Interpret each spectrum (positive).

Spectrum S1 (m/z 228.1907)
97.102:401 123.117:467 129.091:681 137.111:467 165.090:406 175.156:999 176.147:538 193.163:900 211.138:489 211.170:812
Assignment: No confident match or formula. Retention 277 s.

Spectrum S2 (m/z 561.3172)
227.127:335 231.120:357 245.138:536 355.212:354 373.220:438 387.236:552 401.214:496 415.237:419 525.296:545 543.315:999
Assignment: Best ion formula, uncertain: C28H49O11+. Retention 304 s.
Peak formulas, by exact mass: 227.127 C12H19O4+; 231.120 C18H15+; 245.138 C12H21O5+; 355.212 C19H31O6+; 373.220 C19H33O7+; 387.236 C20H35O7+; 401.214 C20H33O8+; 415.237 C21H35O8+; 543.315 C28H47O10+

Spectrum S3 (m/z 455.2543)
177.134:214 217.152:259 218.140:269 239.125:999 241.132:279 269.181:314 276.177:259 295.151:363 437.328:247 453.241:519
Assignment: No annotation. Retention 309 s.

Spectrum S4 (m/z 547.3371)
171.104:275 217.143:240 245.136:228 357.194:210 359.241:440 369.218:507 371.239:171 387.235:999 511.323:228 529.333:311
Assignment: Neutral losses: H2O to 529.333, 2 H2O to 511.323. Candidate ion formulas, none certain: C27H51N2O7S+ (score 0.21, explains 100%). Retention 310 s.

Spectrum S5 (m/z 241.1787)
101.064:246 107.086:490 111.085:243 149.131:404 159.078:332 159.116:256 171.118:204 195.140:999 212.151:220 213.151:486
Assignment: Best ion formula, uncertain: C14H25O3+. Retention 312 s.
Peak formulas, by exact mass: 107.086 C8H11+; 149.131 C11H17+; 159.116 C12H15+; 171.118 C13H15+; 195.140 C12H19O2+; 213.151 C12H21O3+
Structure candidates for C14H24O3 [M+H]+, most likely first: ethyl 2-hexyl-3-oxocyclopentane-1-carboxylate, CCCCCCC1C(=O)CCC1C(=O)OCC, p=4%; ethyl 7-(2-oxocyclopentyl)heptanoate, CCOC(=O)CCCCCCC1CCCC1=O, p=3%; ethyl 6-(2-oxocyclohexyl)hexanoate, CCOC(=O)CCCCCC1CCCCC1=O, p=3%; not listed, p=90%

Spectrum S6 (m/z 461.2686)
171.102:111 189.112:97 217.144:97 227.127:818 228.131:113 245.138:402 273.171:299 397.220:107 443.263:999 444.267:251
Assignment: C23H41O9+; most likely C23H40O9 as [M+H]+. No structure assigned. Retention 318 s.
Peak formulas, by exact mass: 171.102 C9H15O3+; 189.112 C9H17O4+; 217.144 C11H21O4+; 227.127 C12H19O4+; 245.138 C12H21O5+; 273.171 C14H25O5+; 397.220 C21H33O7+; 443.263 C23H39O8+

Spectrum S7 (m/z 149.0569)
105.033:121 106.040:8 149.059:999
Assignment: Best ion formula, uncertain: C7H10NaO2+. Retention 328 s.

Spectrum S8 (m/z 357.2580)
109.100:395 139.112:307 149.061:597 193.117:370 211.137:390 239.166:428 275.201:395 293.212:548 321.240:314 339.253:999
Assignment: Neutral losses: 2 H2O to 321.240. Retention 330 s.

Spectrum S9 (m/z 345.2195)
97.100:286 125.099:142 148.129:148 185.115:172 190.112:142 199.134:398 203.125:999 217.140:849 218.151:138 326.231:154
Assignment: Small ions: 97.100 C7H13+. Retention 332 s.

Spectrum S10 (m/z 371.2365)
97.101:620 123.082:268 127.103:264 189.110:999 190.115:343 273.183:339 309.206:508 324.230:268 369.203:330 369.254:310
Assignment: Small ions: 123.082 C8H11O+, 97.101 C7H13+. Retention 335 s.

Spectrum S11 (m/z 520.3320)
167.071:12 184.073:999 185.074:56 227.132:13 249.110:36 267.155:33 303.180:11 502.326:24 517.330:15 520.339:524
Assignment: A weak lead: LPC 18:2, C26H50NO7P, [M+H]+. Retention 339 s.
Peak formulas, by exact mass: 184.073 C5H15NO4P+; 520.339 C26H51NO7P+ (precursor)

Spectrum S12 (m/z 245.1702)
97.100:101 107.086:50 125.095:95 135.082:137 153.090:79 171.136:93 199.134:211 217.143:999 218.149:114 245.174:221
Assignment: Neutral losses: C2H4 to 217.143. Retention 340 s.

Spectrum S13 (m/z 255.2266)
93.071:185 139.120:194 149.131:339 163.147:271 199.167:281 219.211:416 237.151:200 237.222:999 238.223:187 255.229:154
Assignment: Neutral losses: C4H8 to 199.167. Retention 346 s.

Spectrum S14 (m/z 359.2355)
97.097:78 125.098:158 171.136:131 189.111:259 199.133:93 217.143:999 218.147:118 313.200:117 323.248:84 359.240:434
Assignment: Neutral losses: C2H6O to 313.200. Small ions: 125.098 C8H13O+. Retention 349 s.

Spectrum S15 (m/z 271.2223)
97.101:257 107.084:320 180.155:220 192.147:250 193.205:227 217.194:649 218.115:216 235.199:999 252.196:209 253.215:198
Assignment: Neutral losses: H2O to 253.215, 3 H2O to 217.194. Small ions: 97.101 C7H13+. Retention 351 s.

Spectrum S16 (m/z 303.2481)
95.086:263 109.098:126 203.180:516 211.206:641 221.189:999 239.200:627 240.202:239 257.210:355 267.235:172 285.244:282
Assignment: Neutral losses: C2H6O to 257.210. Candidate ion formulas, none certain: C17H35O4+ (score 0.34, explains 71%). Retention 353 s.

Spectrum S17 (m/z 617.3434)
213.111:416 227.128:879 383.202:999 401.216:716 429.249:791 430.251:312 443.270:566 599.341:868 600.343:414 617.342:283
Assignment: Neutral losses: H2O to 599.341. Retention 354 s.

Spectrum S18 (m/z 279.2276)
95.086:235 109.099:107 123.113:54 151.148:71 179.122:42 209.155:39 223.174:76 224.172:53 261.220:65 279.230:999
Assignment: Best ion formula, uncertain: C18H31O2+. Retention 356 s.

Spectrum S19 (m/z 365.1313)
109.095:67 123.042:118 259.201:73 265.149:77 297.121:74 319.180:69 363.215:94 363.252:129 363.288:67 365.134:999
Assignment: Best ion formula, uncertain: C20H22NaO5+. Another ion of the same compound would help confirm this. Retention 356 s.

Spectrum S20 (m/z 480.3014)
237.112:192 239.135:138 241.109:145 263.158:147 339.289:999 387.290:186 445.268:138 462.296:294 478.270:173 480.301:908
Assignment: Neutral losses: H2O to 462.296, H2O + NH3 to 445.268, C2H8NO4P to 339.289. Retention 360 s.

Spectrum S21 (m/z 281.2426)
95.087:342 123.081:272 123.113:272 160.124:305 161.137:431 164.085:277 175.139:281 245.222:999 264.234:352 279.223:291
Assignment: Best ion formula, uncertain: C18H33O2+. A better scan would help confirm this. Much of the strong signal is not assigned to this ion. Retention 364 s.

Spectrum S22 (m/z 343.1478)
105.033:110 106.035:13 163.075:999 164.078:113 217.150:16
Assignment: [M+H]+ of C20H22O5; best candidate, uncertain: Di(propylene glycol) dibenzoate, CC(COCC(C)OC(=O)c1ccccc1)OC(=O)c1ccccc1. Retention 364 s.
Peak formulas, by exact mass: 105.033 C7H5O+; 163.075 C10H11O2+
Structure candidates for C20H22O5 [M+H]+, most likely first: Di(propylene glycol) dibenzoate, CC(COCC(C)OC(=O)c1ccccc1)OC(=O)c1ccccc1, p=61%; 2-(2-benzoyloxypropoxy)propyl benzoate, CC(COC(=O)c1ccccc1)OCC(C)OC(=O)c1ccccc1, p=11%; 3-(3-benzoyloxypropoxy)propyl benzoate, O=C(OCCCOCCCOC(=O)c1ccccc1)c1ccccc1, p=10%; 2-(1-benzoyloxypropan-2-yloxy)propyl benzoate, CC(COC(=O)c1ccccc1)OC(C)COC(=O)c1ccccc1, p=9%; not listed, p=9%

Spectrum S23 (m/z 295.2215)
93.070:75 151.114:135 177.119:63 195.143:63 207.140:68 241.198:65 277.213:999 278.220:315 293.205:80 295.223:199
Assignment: Best ion formula, uncertain: C18H31O3+. A better scan would help confirm this. Retention 368 s.

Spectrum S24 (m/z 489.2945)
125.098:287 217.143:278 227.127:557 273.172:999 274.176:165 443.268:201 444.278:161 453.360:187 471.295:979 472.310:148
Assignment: Neutral losses: CH3NO to 444.278. Small ions: 125.098 C8H13O+. Retention 373 s.

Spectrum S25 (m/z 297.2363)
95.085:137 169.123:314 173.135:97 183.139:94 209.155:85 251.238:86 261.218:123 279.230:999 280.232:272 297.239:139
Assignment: Neutral losses: H2O to 279.230, 2 H2O to 261.218. Retention 382 s.

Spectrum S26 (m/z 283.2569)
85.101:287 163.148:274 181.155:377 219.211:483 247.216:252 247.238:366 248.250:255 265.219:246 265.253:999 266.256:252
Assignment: Neutral losses: 2 H2O to 247.238. Retention 383 s.

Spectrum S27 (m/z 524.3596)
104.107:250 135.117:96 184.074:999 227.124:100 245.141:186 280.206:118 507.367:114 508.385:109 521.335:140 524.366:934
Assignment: Small ions: 104.107 C5H14NO+. Possible markers: 104.107 (choline). Retention 390 s.

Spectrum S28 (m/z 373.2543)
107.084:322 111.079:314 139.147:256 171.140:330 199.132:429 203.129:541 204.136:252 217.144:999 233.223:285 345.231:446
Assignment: Candidate ion formulas, none certain: C20H37O6+ (score 0.60, explains 60%). The first would be C20H36O6 as [M+H]+. Assuming C20H37O6+: main product ions: 345.231 C18H33O6+, 217.144 C11H21O4+, 203.129 C10H19O4+, 199.132 C11H19O3+, 139.147 C10H19+, 111.079 C7H11O+, 107.084 C8H11+. Retention 396 s.

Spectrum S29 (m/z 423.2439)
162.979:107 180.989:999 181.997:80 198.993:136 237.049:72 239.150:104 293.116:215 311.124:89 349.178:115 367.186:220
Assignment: [M+H]+ of C20H39O7P; best candidate, uncertain: dibutyl 2-dibutoxyphosphorylbutanedioate, CCCCOC(=O)CC(C(=O)OCCCC)P(=O)(OCCCC)OCCCC. A better scan would help confirm this. Retention 402 s.
Peak formulas, by exact mass: 162.979 C4H4O5P+; 180.989 C4H6O6P+; 293.116 C12H22O6P+; 311.124 C12H24O7P+; 349.178 C16H30O6P+; 367.186 C16H32O7P+
Structure candidates for C20H39O7P [M+H]+, most likely first: dibutyl 2-dibutoxyphosphorylbutanedioate, CCCCOC(=O)CC(C(=O)OCCCC)P(=O)(OCCCC)OCCCC, p=58%; not listed, p=42%

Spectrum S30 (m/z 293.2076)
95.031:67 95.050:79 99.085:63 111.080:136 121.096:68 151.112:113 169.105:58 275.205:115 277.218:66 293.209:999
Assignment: Best ion formula, uncertain: C18H29O3+. Retention 404 s.

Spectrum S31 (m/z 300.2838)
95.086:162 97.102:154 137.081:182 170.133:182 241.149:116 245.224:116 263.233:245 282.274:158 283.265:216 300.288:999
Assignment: Small ions: 97.102 C7H13+, 95.086 C7H11+. Retention 405 s.

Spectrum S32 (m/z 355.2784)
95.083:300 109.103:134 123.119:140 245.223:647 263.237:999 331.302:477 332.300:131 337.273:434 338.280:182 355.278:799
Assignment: Neutral losses: H2O to 337.273. Small ions: 109.103 C8H13+. Retention 412 s.

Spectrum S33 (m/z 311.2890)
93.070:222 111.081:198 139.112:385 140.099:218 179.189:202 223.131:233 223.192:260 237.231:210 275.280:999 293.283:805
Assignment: Neutral losses: H2O to 293.283. Retention 417 s.

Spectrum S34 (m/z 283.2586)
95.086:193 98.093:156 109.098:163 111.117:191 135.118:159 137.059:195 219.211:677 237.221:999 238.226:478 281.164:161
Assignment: Neutral losses: C2H6O to 237.221. Retention 419 s.

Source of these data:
Organism or sample type: Mus musculus
Mass spectrometer: maXis
Preparation in this study: Mouse samples and SA113 culture extracts (EtOAc/CHCl3 or MeOH) analysed by LC-MS on a maXis qTOF instrument.
Group: G1
Data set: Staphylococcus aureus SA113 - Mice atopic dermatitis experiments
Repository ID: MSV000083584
